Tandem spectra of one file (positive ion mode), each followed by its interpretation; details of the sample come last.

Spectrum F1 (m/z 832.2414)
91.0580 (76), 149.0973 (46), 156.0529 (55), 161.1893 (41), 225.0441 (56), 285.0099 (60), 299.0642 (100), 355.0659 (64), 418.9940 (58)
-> Likely siloxane background ion. This scan alone may not settle the call. RT = 3556 s Collision energy 30.

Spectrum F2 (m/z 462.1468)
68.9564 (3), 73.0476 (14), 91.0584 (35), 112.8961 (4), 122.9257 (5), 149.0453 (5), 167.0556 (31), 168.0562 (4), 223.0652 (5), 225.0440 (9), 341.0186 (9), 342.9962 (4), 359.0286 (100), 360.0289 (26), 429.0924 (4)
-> Likely siloxane background ion. RT = 3558 s Collision energy 30.

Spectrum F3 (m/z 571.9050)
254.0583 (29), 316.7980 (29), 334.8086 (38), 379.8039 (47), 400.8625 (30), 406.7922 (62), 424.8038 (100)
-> Likely inorganic or metal-containing ion. RT = 3568 s Collision energy 30.

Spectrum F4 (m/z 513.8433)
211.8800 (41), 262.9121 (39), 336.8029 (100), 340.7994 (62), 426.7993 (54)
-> Likely inorganic or metal-containing ion. RT = 3568 s Collision energy 30.

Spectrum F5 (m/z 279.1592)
57.0709 (7, C4H9+), 149.0237 (100, C8H5O3+), 150.0272 (10), 191.0704 (3), 209.0815 (4, C11H13O4+ (loss of C5H10))
-> [M+H]+ of C16H22O4; a weak lead is Dibutyl phthalate, CCCCOC(=O)c1ccccc1C(=O)OCCCC or something close to it. Class: Benzene and substituted derivatives. RT = 3572 s Collision energy 30.
Possible structures for C16H22O4 [M+H]+ (probability): Dibutyl phthalate, CCCCOC(=O)c1ccccc1C(=O)OCCCC: 55%; Diisobutyl phthalate, CC(C)COC(=O)c1ccccc1C(=O)OCC(C)C: 11%; other: 34%

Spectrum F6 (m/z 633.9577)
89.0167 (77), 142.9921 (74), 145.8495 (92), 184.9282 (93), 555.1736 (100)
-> Likely inorganic or metal-containing ion. This scan alone may not settle the call. RT = 3572 s Collision energy 30.

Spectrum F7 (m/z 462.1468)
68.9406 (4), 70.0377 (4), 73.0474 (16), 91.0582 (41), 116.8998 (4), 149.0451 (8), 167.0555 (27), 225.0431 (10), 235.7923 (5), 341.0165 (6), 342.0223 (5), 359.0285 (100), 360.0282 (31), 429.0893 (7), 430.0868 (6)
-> Likely siloxane background ion. RT = 3575 s Collision energy 30.

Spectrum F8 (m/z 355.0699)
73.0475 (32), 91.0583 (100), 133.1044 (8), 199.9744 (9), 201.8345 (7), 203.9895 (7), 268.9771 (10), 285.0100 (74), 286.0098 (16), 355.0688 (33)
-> Likely siloxane background ion. RT = 3578 s Collision energy 30.

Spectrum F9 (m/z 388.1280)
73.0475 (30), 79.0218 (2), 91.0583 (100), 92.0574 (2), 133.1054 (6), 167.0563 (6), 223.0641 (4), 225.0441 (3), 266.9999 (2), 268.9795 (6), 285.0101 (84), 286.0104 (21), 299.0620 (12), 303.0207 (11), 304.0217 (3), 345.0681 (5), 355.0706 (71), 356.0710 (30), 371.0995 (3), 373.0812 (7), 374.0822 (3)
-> Likely siloxane background ion. RT = 3578 s Collision energy 30.

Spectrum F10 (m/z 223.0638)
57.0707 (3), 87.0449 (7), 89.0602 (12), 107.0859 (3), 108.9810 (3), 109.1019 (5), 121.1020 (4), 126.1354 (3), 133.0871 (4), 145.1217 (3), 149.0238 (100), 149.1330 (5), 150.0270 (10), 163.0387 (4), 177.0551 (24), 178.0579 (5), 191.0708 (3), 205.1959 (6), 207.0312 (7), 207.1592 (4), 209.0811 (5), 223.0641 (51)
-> Likely calcium adduct ion: CaC10H15O3+. RT = 3578 s Collision energy 30.

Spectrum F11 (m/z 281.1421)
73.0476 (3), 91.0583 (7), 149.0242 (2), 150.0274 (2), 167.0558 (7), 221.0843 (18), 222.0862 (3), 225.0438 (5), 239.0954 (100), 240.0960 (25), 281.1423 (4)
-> Precursor loses C3H6 to 239.0954. Formula candidates: C12H25O5S+, score 0.39. RT = 3581 s Collision energy 30.

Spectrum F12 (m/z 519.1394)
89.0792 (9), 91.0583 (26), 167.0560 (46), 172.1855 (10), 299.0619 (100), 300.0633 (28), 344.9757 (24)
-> Likely siloxane background ion. RT = 3581 s Collision energy 30.

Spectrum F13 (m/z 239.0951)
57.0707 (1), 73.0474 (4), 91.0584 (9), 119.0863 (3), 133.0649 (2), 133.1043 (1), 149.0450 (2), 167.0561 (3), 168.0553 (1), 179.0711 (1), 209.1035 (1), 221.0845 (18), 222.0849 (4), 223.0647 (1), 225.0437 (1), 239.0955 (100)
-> Likely siloxane background ion. RT = 3581 s Collision energy 30.

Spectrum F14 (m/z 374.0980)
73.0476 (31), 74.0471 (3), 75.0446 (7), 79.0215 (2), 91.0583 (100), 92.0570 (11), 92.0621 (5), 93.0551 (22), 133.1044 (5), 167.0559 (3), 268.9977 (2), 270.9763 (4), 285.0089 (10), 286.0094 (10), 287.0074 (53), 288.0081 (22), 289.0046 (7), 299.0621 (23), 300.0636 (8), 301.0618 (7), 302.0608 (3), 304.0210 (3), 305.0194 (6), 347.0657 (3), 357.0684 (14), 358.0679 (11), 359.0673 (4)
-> No confident match or formula. RT = 3581 s Collision energy 30.

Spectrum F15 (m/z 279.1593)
57.0709 (9, C4H9+), 149.0237 (100, C8H5O3+), 150.0267 (8), 167.0346 (4), 191.0716 (3), 209.0818 (6, C11H13O4+ (loss of C5H10))
-> [M+H]+ of C16H22O4; a weak lead is Dibutyl phthalate, CCCCOC(=O)c1ccccc1C(=O)OCCCC or something close to it. Class: Benzene and substituted derivatives. RT = 3588 s Collision energy 30.
Possible structures for C16H22O4 [M+H]+ (probability): Dibutyl phthalate, CCCCOC(=O)c1ccccc1C(=O)OCCCC: 55%; Diisobutyl phthalate, CC(C)COC(=O)c1ccccc1C(=O)OCC(C)C: 11%; other: 34%

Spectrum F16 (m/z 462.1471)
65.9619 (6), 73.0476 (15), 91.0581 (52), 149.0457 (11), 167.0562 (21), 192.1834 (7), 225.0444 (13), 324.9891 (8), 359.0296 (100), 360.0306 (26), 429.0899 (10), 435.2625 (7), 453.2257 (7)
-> Likely siloxane background ion. RT = 3592 s Collision energy 30.

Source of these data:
Organism listed for the study: Reticulitermes speratus
MS platform: Q Exactive
Run details: isolate: KF_MT548; organism: Reticulitermes speratus; tissue: King food
